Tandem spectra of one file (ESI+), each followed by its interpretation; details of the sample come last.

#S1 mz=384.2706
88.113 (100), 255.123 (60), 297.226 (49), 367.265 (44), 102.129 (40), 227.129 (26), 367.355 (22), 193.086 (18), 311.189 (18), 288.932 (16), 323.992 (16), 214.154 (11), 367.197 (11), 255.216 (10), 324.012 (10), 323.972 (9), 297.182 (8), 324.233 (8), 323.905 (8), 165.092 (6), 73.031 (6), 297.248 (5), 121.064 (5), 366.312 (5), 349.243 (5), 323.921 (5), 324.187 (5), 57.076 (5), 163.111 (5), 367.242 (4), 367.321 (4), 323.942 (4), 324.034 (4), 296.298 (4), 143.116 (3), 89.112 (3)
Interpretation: Fragments with one fitting formula: 102.129 C6H16N+, 88.113 C5H14N+. Retention time: 16.0 min.

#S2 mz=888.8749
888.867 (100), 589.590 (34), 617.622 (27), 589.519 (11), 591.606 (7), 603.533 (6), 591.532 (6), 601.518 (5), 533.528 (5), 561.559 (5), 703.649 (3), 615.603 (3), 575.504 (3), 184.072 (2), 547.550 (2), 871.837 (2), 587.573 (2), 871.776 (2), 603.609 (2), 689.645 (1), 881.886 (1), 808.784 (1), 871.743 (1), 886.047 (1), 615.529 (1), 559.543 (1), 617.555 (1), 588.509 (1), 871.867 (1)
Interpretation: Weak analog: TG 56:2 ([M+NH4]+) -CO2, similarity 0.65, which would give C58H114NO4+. Retention time: 11.7 min.

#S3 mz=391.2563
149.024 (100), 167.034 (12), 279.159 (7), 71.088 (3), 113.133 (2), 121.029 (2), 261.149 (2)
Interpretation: Ranked ion formulas (unconfirmed): C22H35N2O4+ (87% of fragment height). Retention time: 14.9 min.

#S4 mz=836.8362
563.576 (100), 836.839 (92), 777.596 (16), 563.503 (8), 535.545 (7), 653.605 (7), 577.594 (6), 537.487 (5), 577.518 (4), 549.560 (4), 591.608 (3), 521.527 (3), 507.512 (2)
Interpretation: Best ion formula, uncertain: C54H110NO4+. (p = 0.60). Retention time: 11.6 min.
Assigned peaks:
  535.545 = C36H71O2+
  563.576 = C38H75O2+
  577.594 = C39H77O2+
  836.839 = C54H110NO4+ (precursor)

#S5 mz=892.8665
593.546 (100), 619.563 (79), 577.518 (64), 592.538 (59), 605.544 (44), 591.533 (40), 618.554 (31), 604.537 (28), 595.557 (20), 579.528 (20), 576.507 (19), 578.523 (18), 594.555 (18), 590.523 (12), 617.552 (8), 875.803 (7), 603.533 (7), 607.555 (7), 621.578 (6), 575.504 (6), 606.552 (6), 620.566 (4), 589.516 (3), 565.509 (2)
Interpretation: Best ion formula, uncertain: C57H114NO5+. Retention time: 10.7 min.

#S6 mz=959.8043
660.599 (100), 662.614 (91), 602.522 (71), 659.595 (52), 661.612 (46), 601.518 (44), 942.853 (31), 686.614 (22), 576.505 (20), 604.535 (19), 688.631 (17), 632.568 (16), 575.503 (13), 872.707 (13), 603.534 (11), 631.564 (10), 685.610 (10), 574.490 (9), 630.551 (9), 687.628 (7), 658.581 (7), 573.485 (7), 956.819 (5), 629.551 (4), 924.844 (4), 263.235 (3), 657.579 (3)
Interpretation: Best ion formula, uncertain: C63H107O6+. Retention time: 11.1 min.

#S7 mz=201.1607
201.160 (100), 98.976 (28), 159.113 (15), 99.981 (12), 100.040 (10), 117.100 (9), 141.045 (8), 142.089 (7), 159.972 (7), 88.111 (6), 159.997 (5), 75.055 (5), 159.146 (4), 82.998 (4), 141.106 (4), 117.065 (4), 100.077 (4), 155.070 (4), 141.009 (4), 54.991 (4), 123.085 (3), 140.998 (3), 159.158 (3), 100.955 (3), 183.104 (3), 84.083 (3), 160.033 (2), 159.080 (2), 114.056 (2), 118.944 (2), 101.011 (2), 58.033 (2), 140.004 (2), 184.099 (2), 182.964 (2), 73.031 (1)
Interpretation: Best ion formula, uncertain: C10H21N2O2+. The call may need more than this one scan. Retention time: 17.9 min.

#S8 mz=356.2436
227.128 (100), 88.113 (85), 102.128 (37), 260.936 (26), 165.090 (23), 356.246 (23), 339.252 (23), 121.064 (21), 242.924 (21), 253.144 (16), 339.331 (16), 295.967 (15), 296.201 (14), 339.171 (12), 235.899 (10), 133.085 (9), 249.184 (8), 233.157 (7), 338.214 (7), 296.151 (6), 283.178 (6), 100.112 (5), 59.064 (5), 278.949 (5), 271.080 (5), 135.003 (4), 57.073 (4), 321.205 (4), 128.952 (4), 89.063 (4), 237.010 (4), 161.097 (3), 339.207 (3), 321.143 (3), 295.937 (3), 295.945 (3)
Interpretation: Fragments with one fitting formula: 102.128 C6H16N+, 100.112 C6H14N+. Retention time: 16.3 min.

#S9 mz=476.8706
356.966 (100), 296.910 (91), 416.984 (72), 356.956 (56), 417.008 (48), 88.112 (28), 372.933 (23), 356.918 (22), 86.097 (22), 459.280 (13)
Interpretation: Fragments with one fitting formula: 88.112 C5H14N+, 86.097 C5H12N+. Retention time: 15.0 min.

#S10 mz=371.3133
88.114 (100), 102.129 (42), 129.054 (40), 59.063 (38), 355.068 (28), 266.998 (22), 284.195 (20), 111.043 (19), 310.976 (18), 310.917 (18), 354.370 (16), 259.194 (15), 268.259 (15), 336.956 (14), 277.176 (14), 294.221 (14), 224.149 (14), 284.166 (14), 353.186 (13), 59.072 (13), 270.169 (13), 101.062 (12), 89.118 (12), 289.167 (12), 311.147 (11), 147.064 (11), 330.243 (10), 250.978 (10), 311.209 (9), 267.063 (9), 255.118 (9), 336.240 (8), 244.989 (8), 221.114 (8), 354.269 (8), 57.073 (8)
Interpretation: Best ion formula, uncertain: C22H43O4+. The call may need more than this one scan. Retention time: 13.0 min.

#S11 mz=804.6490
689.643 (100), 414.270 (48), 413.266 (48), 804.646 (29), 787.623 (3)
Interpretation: Best ion formula, uncertain: C45H91NO8P+. (p = 0.83). Retention time: 14.5 min.
Assigned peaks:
  413.266 = C19H42O7P+
  804.646 = C45H91NO8P+ (precursor)

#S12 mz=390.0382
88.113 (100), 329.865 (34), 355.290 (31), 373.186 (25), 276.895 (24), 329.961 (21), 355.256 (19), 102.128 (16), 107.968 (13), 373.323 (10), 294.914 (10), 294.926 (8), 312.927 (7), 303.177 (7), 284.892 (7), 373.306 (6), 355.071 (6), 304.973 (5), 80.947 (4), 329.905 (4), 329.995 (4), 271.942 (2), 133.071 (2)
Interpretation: Fragments with one fitting formula: 102.128 C6H16N+, 88.113 C5H14N+. Retention time: 17.6 min.

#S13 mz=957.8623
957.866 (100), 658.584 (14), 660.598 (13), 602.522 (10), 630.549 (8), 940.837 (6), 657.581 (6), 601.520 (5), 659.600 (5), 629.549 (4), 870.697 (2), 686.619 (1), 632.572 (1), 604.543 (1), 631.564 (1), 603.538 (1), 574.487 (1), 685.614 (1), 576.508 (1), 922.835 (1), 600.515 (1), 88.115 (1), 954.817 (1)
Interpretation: Best ion formula, uncertain: C60H113N2O6+. This ion alone may not settle the call. (p = 0.82). Retention time: 10.7 min.
Assigned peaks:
  574.487 = C36H64NO4+
  603.538 = C39H71O4+
  630.549 = C40H72NO4+
  659.600 = C43H79O4+
  660.598 = C42H78NO4+
  940.837 = C60H110NO6+
  957.866 = C60H113N2O6+ (precursor)

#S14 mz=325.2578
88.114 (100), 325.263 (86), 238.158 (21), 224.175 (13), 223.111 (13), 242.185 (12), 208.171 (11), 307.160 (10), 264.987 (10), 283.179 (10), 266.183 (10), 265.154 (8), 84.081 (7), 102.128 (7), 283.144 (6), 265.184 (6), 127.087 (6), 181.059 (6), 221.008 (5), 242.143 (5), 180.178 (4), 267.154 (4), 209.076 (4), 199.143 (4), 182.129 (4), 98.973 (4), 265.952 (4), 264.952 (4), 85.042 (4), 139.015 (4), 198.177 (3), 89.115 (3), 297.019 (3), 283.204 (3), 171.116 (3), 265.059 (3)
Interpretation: Fragments with one fitting formula: 102.128 C6H16N+, 84.081 C5H10N+. Retention time: 16.6 min.

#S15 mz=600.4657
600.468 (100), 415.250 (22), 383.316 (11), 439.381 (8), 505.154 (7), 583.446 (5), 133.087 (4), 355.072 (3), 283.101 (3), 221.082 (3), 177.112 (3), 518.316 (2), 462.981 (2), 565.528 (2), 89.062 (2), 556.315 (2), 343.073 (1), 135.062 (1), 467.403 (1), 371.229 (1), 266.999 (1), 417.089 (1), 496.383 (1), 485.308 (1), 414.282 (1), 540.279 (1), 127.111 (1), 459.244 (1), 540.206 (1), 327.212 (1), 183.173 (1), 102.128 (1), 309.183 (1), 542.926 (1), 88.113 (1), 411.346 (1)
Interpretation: Best ion formula, uncertain: C30H66NO10+. The call may need more than this one scan. Retention time: 16.7 min.

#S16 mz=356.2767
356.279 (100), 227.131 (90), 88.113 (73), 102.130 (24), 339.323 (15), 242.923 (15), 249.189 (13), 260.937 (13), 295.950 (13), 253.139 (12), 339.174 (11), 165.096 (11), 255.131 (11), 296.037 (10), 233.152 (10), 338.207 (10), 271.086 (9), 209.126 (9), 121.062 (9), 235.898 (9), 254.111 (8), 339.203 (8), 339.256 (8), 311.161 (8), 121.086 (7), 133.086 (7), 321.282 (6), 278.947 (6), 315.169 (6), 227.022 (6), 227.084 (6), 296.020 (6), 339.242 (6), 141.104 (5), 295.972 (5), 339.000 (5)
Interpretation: Fragments with one fitting formula: 141.104 C7H13N2O+, 121.086 C5H13O3+, 88.113 C5H14N+. Retention time: 14.4 min.

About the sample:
Source: Mus musculus
Study design: Lipidomics of plasma, kidney, sciatic nerve and retina from control (db/m) and diabetic (db/db) mice. The study compares diabetic with control animals within each tissue to look at microvascular complications.
Genotype: db/m
Enos background: +/+
Material: sciatic nerve
Health: control
Data set: Metabolomics Workbench ST000672 - GNPS - Diabetic Microvascular Plasma/Tissue Comparison (part II)
Tags: Metabolomics Workbench, ST000672, MS analysis
